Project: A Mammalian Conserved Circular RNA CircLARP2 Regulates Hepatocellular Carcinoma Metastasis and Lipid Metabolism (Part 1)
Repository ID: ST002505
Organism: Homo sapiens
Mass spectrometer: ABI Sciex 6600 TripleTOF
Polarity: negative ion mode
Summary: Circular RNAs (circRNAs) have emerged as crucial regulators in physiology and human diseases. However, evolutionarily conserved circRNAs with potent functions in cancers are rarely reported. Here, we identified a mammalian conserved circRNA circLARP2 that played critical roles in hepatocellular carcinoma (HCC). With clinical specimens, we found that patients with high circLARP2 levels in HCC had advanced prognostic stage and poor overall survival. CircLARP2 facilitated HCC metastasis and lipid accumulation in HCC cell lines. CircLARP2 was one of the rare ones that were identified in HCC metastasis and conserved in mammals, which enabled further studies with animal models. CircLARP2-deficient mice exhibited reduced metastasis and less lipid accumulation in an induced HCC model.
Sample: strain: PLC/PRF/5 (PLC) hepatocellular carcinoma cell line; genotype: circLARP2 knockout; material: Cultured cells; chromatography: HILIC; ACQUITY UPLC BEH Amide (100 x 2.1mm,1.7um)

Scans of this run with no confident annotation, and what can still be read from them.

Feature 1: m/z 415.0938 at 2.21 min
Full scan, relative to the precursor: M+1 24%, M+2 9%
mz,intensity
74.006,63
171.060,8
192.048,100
Ranked ion formulas (unconfirmed): C18H18F3N2O4S- (88% of fragment height).

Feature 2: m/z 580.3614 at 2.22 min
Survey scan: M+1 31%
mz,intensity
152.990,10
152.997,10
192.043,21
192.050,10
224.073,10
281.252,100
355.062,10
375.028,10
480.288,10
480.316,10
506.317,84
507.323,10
Ion formula probably C28H55NO9P-. Some main peaks are unassigned, so the spectrum may be mixed.

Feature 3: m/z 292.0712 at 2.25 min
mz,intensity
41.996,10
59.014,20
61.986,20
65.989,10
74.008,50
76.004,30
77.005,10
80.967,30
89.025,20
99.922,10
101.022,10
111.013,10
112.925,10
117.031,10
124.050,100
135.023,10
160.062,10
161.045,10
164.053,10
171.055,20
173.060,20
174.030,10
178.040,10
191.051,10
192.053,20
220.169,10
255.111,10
Small ions: 89.025 C3H5O3-, 59.014 C2H3O2-. Often a marker: 89.025 (lactate); isomers are possible. The spectrum may be mixed.

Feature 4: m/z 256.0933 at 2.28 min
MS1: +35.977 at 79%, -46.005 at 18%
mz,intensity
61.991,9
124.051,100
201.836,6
Ion formula probably C10H14N3O5-. A better scan would help confirm this.
Annotated peaks: 124.051: C5H6N3O-

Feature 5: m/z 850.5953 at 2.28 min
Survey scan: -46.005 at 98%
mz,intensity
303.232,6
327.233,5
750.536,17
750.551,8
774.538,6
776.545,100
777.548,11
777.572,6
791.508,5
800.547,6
Ion formula probably C48H85NO9P-.

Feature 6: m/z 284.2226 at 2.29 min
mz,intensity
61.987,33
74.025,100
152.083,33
The ion is C16H30NO3-. A better scan would help confirm this.
Annotated peaks: 74.025: C2H4NO2-

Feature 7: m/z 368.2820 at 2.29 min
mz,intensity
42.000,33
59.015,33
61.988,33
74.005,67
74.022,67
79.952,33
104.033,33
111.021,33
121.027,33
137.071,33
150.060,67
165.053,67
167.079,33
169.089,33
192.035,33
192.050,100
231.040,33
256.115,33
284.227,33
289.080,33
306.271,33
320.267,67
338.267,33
Ion formula probably C21H38NO4-. A better scan would help confirm this. Some main peaks are unassigned, so the spectrum may be mixed. The spectrum may be mixed.

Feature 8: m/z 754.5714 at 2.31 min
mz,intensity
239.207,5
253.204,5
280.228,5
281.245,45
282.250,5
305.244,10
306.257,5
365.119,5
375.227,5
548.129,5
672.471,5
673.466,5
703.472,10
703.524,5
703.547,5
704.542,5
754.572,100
Ion formula probably C43H81NO7P-. A better scan would help confirm this. The spectrum may be mixed.

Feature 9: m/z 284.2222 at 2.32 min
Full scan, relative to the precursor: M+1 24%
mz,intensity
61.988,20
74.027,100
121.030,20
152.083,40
The ion is C16H30NO3-. A better scan would help confirm this. Some main peaks are unassigned, so the spectrum may be mixed.

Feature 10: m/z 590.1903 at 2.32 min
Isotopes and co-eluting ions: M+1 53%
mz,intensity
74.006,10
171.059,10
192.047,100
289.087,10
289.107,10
Ranked ion formulas (unconfirmed): C35H29FN3O3S- (100% of fragment height).

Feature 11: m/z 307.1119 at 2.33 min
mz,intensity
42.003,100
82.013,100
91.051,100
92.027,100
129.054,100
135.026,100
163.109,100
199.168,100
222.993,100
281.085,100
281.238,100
Ion formula probably C15H19N2O3S-. Some main peaks are unassigned, so the spectrum may be mixed.

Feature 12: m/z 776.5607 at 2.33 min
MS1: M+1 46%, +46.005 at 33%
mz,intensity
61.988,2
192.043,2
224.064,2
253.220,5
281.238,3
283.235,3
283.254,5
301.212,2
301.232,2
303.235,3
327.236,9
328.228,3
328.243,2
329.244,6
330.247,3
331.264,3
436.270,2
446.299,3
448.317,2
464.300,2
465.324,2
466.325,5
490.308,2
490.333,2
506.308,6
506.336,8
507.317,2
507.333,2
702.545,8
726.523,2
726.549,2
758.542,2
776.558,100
Ion formula probably C45H79NO7P-.

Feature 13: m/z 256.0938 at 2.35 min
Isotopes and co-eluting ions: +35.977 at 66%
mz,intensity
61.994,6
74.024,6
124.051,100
Ion C10H14N3O5-, likely [M-H]- of C10H15N3O5; structure open. A better scan would help confirm this.
Annotated peaks: 74.024: C2H4NO2-; 124.051: C5H6N3O-

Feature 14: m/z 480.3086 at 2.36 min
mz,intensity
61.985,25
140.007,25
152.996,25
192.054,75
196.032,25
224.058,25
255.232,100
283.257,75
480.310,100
Likely the lipid LPE 18:0 (C23H48NO7P, [M-H]-).
Annotated peaks: 152.996: C3H6O5P-; 255.232: C16H31O2-; 480.310: precursor

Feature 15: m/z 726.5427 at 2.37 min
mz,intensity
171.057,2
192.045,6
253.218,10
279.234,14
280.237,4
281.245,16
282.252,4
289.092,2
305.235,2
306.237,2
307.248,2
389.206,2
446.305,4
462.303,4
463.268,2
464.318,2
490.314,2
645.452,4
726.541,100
The ion is C41H77NO7P-.
Annotated peaks: 253.218: C16H29O2-; 279.234: C18H31O2-; 446.305: C23H45NO5P-; 726.541: precursor

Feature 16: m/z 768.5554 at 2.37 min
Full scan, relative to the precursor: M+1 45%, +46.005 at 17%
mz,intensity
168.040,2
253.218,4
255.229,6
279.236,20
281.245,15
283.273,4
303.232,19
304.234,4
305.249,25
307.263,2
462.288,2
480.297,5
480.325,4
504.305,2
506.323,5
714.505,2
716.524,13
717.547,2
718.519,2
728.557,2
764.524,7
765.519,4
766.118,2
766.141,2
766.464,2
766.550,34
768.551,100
Ion formula probably C43H79NO8P-.
